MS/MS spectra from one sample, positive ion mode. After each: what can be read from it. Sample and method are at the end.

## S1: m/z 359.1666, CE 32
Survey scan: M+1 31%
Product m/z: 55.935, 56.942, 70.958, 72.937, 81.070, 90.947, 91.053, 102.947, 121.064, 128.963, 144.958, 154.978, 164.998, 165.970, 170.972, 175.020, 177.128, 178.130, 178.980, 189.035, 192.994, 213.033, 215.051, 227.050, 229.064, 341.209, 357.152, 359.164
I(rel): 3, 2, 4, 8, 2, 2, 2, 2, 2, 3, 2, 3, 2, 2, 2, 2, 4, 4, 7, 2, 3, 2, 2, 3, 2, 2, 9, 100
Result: Probably not a sample metabolite as such: iron adduct ion, FeC17H34NOCl+. (p = 0.67). Retention time: 959 s.

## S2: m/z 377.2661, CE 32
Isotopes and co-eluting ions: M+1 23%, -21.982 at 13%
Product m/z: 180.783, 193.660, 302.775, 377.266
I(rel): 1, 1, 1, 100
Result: Composition C21H38NaO4+; not identified further. This ion alone may not settle the call. Retention time: 959 s.

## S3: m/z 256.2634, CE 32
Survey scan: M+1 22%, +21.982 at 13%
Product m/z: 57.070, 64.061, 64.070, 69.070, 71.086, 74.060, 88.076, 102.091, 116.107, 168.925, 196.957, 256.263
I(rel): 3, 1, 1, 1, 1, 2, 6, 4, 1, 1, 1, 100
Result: Peaks explained: 102.091 C5H12NO+, 88.076 C4H10NO+. Likely Palmitamide, CCCCCCCCCCCCCCCC(N)=O or a close isomer (C16H33NO, [M+H]+). (p = 0.86). Retention time: 960 s.
Possible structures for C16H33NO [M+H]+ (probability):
- Palmitamide, CCCCCCCCCCCCCCCC(N)=O, p=86%
- other, p=14%

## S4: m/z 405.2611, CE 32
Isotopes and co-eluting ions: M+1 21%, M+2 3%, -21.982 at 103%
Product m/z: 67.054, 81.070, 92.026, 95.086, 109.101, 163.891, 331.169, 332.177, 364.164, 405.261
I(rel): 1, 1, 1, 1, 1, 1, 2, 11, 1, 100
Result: Composition C22H38NaO5+; not identified further. This ion alone may not settle the call. Retention time: 960 s.

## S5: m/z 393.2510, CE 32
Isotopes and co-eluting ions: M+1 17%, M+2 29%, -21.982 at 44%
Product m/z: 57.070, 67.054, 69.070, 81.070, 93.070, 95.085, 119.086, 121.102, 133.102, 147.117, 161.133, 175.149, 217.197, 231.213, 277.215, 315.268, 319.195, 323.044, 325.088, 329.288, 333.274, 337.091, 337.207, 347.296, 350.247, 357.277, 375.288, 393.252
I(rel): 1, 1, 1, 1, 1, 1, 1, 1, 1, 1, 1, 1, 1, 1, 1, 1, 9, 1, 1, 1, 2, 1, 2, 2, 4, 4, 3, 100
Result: Ion formula probably C23H34N2NaO2+. This ion alone may not settle the call. Retention time: 960 s.

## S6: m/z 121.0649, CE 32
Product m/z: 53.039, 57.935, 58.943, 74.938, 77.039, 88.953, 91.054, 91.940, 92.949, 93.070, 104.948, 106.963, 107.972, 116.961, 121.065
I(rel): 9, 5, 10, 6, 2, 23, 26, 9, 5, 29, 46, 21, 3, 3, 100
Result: Mass differences fit CO to 93.070, CH2O to 91.054. Ion formula probably C8H9O+. The spectrum may be mixed. Retention time: 961 s.

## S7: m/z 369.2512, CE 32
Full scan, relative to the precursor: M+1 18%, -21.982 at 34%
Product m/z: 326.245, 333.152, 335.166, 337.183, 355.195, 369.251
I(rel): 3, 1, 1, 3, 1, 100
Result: Mass differences fit HNCO to 326.245. Ion formula probably C21H34N2NaO2+. This ion alone may not settle the call. Retention time: 961 s.

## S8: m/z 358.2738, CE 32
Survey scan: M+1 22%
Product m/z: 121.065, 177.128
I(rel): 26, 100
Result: Main product ions: 177.128 C12H17O+, 121.065 C8H9O+. [M+NH4]+ of C23H32O2, probably 2,2`-Methylenebis(6-tert-butyl-p-cresol), Cc1cc(Cc2cc(C)cc(C(C)(C)C)c2O)c(O)c(C(C)(C)C)c1. (p = 0.75). Retention time: 961 s.
Possible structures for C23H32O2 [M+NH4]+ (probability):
- 2,2`-Methylenebis(6-tert-butyl-p-cresol), Cc1cc(Cc2cc(C)cc(C(C)(C)C)c2O)c(O)c(C(C)(C)C)c1, p=75%
- other, p=25%

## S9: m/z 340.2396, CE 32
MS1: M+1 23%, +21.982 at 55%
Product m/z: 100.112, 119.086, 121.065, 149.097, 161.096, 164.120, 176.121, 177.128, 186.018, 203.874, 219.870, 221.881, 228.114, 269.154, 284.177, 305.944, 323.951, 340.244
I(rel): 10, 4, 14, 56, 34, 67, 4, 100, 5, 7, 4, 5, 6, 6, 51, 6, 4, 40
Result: Mass differences fit C4H8 to 284.177. By mass alone: 149.097 C10H13O+, 121.065 C8H9O+, 100.112 C6H14N+. Tentative formulas, best first: C21H30N3O+ 0.09. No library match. Retention time: 961 s.

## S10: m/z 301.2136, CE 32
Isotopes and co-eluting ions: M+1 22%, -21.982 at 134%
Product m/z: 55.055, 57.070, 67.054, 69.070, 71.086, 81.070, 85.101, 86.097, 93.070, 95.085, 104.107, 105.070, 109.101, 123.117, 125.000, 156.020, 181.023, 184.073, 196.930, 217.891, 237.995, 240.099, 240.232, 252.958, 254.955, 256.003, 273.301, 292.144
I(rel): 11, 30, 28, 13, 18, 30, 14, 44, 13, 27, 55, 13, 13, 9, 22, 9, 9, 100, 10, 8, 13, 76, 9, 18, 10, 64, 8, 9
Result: By mass alone: 104.107 C5H14NO+, 86.097 C5H12N+, 57.070 C4H9+. Formula: undetermined. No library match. Retention time: 961 s.

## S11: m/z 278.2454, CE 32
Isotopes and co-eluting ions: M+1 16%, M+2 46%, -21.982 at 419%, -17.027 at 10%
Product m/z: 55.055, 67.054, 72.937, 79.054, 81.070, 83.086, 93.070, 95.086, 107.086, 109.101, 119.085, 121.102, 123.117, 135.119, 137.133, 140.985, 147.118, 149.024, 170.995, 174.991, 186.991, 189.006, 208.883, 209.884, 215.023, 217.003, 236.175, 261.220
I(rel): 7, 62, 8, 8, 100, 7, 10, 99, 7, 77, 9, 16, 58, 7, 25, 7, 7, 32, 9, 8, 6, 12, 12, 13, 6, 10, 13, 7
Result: Likely Palmitamide, CCCCCCCCCCCCCCCC(N)=O or a close isomer (C16H33NO, [M+Na]+). Class: Fatty Acyls. This ion alone may not settle the call. (p = 0.82). Retention time: 961 s.

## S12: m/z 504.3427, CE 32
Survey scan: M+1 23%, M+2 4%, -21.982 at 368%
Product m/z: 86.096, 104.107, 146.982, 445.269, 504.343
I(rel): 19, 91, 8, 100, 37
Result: Mass differences fit C3H9N to 445.269. Fragment formulas: 445.269 C21H43NaO6P+, 146.982 C2H5NaO4P+, 104.107 C5H14NO+, 86.096 C5H12N+. A weak lead: LPC O-16:0, C24H52NO6P, [M+Na]+. (p = 0.64). Retention time: 962 s.

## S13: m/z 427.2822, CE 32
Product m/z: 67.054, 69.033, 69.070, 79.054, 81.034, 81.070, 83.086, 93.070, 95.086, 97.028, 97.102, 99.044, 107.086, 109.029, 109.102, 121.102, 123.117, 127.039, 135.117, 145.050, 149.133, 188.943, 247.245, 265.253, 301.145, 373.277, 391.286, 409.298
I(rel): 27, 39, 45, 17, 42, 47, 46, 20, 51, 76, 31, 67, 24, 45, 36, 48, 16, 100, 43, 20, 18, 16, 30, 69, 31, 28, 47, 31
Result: By mass alone: 127.039 C6H7O3+, 99.044 C5H7O2+, 97.028 C5H5O2+. Tentative formulas, best first: C25H40NaO4+ 0.20. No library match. The spectrum may be mixed. Retention time: 962 s.

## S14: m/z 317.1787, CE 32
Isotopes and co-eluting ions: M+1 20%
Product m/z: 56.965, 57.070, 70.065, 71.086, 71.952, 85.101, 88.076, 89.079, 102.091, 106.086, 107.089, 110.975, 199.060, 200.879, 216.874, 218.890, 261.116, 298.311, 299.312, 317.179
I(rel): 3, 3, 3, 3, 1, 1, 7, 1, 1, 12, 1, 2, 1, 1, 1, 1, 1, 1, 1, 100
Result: By mass alone: 106.086 C4H12NO2+, 88.076 C4H10NO+, 57.070 C4H9+. Formula: undetermined. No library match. Retention time: 962 s.

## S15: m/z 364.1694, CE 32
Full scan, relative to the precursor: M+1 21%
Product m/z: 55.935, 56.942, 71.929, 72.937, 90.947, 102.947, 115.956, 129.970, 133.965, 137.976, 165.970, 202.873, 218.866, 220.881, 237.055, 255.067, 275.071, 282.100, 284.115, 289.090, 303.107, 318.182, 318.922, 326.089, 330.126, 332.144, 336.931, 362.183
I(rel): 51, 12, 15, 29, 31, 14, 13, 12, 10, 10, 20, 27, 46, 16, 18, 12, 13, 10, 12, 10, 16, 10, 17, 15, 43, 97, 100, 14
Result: Probably not a sample metabolite as such: iron adduct ion, FeC16H35NO2Cl+. (p = 0.62). Retention time: 962 s.

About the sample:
Species: Homo sapiens
MS platform: Thermo Q Exactive HF-X Orbitrap
Run type: standard
Material: NIST SRM 1950 blood plasma
Run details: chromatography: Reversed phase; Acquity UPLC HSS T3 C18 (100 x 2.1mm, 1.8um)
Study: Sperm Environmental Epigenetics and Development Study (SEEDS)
